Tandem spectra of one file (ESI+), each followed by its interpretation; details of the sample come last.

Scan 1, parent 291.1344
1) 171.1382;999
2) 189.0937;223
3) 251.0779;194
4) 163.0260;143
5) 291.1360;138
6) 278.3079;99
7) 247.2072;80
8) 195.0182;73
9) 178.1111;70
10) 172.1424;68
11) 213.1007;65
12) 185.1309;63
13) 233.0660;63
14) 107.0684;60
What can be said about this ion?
Low-mass fragments fit 171.1382 C10H19O2+. Ranked ion formulas (unconfirmed): C15H19N2O4+ (score 0.16, explains 33%). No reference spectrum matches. Retention time: 4.9 min.

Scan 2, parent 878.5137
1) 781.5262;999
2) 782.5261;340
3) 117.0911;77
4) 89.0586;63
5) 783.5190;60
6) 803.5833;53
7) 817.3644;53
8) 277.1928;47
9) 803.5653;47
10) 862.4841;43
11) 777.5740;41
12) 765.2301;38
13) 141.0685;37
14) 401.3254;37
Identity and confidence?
Low-mass fragments fit 117.0911 C6H13O2+, 89.0586 C4H9O2+. Formula: undetermined. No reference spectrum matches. Retention time: 5.7 min.

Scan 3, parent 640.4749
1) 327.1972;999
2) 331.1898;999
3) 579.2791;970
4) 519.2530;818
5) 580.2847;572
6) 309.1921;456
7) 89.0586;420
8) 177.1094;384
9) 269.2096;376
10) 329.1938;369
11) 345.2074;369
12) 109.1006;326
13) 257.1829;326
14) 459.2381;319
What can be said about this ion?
Low-mass fragments fit 109.1006 C8H13+, 89.0586 C4H9O2+. Formula: undetermined. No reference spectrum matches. Retention time: 5.4 min.

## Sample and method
Sample origin: Homo sapiens
MS platform: maXis
Study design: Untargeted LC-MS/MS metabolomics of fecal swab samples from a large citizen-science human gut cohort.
Sample metadata: material: feces; extract: 90% ethanol, resuspended in 50% methanol; clinical group: unhealthy (not otherwise specified)
Title: AmericanGut3K dataset
